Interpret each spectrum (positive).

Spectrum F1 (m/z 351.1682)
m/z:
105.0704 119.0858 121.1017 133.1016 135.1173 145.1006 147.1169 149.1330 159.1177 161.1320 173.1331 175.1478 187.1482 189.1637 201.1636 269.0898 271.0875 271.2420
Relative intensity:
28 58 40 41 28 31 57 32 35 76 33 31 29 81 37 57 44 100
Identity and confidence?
Small ions: 173.1331 C13H17+, 159.1177 C12H15+, 149.1330 C11H17+, 147.1169 C11H15+, 135.1173 C10H15+, 133.1016 C10H13+, 121.1017 C9H13+, 119.0858 C9H11+, 105.0704 C8H9+. tR 7.6 min.

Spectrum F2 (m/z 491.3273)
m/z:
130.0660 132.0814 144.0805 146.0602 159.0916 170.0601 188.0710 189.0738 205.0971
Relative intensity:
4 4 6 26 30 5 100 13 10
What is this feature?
A weak lead: FA 20:4 amide of tryptophan, C31H42N2O3, [M+H]+. Confidence 0.57. tR 7.8 min.
Peak assignments: 205.0971 C11H13N2O2+; 188.0710 C11H10NO2+; 170.0601 C11H8NO+; 159.0916 C10H11N2+; 146.0602 C9H8NO+; 144.0805 C10H10N+; 132.0814 C9H10N+; 130.0660 C9H8N+

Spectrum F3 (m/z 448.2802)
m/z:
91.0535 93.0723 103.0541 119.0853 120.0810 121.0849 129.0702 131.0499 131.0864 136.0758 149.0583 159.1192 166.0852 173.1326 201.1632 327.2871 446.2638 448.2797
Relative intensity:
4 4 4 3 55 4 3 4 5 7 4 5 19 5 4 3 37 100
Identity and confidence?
Small ions: 173.1326 C13H17+, 136.0758 C8H10NO+, 129.0702 C10H9+, 120.0810 C8H10N+, 119.0853 C9H11+, 103.0541 C8H7+. Possible markers: 120.0810 (phenylalanine immonium). tR 7.9 min.

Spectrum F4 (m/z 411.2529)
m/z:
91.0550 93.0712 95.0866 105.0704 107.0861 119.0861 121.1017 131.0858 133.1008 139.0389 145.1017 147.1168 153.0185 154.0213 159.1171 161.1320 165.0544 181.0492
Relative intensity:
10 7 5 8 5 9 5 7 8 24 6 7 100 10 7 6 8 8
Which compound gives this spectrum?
[M+H]+ of C26H34O4; a weak lead is CCC=CCC=CCC=CCC=CCC=CCCCC(=O)c1c(O)cc(O)cc1O or something close to it. Confidence 0.52. tR 8.0 min.
Peak assignments: 181.0492 C9H9O4+; 165.0544 C9H9O3+; 161.1320 C12H17+; 159.1171 C12H15+; 153.0185 C7H5O4+; 147.1168 C11H15+; 145.1017 C11H13+; 139.0389 C7H7O3+; 133.1008 C10H13+; 131.0858 C10H11+; 121.1017 C9H13+; 119.0861 C9H11+; 107.0861 C8H11+; 105.0704 C8H9+; 95.0866 C7H11+; 91.0550 C7H7+
Ranked candidates: CCC=CCC=CCC=CCC=CCC=CCCCC(=O)c1c(O)cc(O)cc1O as [M+H]+, p=0.31; CCCC(O)CC=CCC=CCC=CCC=CCCCC(=O)c1c(O)cc(O)cc1O as [M+H-H2O]+, p=0.03; other, p=0.66

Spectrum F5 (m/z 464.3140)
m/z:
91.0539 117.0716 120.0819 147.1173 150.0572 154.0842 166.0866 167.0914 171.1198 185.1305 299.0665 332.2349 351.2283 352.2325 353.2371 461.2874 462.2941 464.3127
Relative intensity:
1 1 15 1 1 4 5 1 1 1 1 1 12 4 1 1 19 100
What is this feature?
Ion formula probably C28H43NNaO3+. Another ion of the same compound would help confirm this. tR 8.0 min.

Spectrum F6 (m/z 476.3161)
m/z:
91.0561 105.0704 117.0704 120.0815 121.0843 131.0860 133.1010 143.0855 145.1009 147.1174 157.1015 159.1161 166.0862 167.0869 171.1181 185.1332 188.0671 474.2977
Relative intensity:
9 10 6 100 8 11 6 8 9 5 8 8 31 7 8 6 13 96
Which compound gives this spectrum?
A weak lead: FA 22:6 amide of phenylalanine, C31H41NO3, [M+H]+. Confidence 0.69. tR 8.0 min.
Peak assignments: 185.1332 C14H17+; 171.1181 C13H15+; 166.0862 C9H12NO2+; 157.1015 C12H13+; 147.1174 C11H15+; 145.1009 C11H13+; 143.0855 C11H11+; 133.1010 C10H13+; 131.0860 C10H11+; 120.0815 C8H10N+; 117.0704 C9H9+; 105.0704 C8H9+

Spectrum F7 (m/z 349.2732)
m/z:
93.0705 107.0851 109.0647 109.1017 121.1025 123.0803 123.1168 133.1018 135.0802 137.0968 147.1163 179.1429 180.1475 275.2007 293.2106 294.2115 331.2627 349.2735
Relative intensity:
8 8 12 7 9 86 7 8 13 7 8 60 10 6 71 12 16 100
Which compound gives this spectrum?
Likely formula C22H36O3 ([M+H]+, ion C22H37O3+). Confidence 0.80. tR 8.6 min.
Peak assignments: 349.2735 C22H37O3+ (precursor); 275.2007 C18H27O2+; 179.1429 C12H19O+; 147.1163 C11H15+; 137.0968 C9H13O+; 135.0802 C9H11O+; 133.1018 C10H13+; 123.1168 C9H15+; 123.0803 C8H11O+; 109.1017 C8H13+; 109.0647 C7H9O+; 107.0851 C8H11+; 93.0705 C7H9+
Ranked candidates for C22H36O3 [M+H]+: CCCC=Cc1oc(CCCCCCCCCCC(=O)O)c(C)c1C, p=0.24; other, p=0.76

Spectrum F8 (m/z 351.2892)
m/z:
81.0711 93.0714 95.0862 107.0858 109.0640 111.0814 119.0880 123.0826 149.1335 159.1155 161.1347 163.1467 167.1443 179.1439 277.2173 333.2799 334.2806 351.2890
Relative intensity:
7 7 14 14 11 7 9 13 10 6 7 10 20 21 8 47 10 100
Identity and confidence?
[M+H]+ of C22H38O3; a weak lead is 3,4-Dimethyl-5-pentyl-2-furanundecanoic acid, CCCCCc1oc(CCCCCCCCCCC(=O)O)c(C)c1C or something close to it. Confidence 0.59. tR 8.7 min.
Peak assignments: 351.2890 C22H39O3+ (precursor); 333.2799 C22H37O2+; 277.2173 C18H29O2+; 179.1439 C12H19O+; 167.1443 C11H19O+; 149.1335 C11H17+; 111.0814 C7H11O+; 107.0858 C8H11+; 95.0862 C7H11+
Ranked candidates for C22H38O3 [M+H]+: 3,4-Dimethyl-5-pentyl-2-furanundecanoic acid, CCCCCc1oc(CCCCCCCCCCC(=O)O)c(C)c1C, p=0.59; other, p=0.41

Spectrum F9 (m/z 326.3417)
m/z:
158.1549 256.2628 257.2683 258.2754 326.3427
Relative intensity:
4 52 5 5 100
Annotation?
Ion formula C21H44NO+; adduct and structure open. A better scan would help confirm this. tR 9.1 min.

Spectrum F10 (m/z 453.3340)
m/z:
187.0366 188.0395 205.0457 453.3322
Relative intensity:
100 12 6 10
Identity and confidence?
Ion formula probably C28H46NaO3+. Confidence 0.58. tR 10.4 min.
Peak assignments: 453.3322 C28H46NaO3+ (precursor); 187.0366 C9H8NaO3+
Ranked candidates for C28H46O3 [M+Na]+: Cc1c(O)cc2c(c1C=O)OC(C)(CCCC(C)CCCC(C)CCCC(C)C)CC2, p=0.11; Cc1cc(O)c(C=O)c2c1OC(C)(CCCC(C)CCCC(C)CCCC(C)C)CC2, p=0.10; CC(=O)c1c(O)ccc2c1OC(C)(CCCC(C)CCCC(C)CCCC(C)C)CC2, p=0.06; CC(=O)c1cc2c(cc1O)OC(C)(CCCC(C)CCCC(C)CCCC(C)C)CC2, p=0.04; other, p=0.69

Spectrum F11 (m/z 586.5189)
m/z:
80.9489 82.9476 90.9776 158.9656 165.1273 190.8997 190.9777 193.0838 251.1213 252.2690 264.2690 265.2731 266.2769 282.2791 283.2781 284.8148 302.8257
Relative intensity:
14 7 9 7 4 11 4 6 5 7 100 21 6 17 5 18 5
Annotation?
A weak lead: Cer 38:5;O2, C38H67NO3, [M+H]+. A better scan would help confirm this. Confidence 0.50. tR 10.5 min.
Peak assignments: 282.2791 C18H36NO+; 264.2690 C18H34N+; 252.2690 C17H34N+; 165.1273 C11H17O+

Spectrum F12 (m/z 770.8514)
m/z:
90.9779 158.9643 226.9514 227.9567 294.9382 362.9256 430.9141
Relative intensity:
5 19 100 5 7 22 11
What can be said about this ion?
Probably not a sample metabolite as such: salt cluster ion, C11H7O18F6Na10+. A better scan would help confirm this. Confidence 0.88. tR 12.0 min.

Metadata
Sample origin: Kyphosus cinerascens
MS platform: maXis
Preparation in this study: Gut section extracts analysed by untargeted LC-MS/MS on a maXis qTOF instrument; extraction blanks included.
Sample metadata: setting: wild-caught; material: gut (foregut or midgut); treatment: wild diet
Data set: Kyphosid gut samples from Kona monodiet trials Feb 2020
Tags: fish, seaweed, digestion, metabolomics
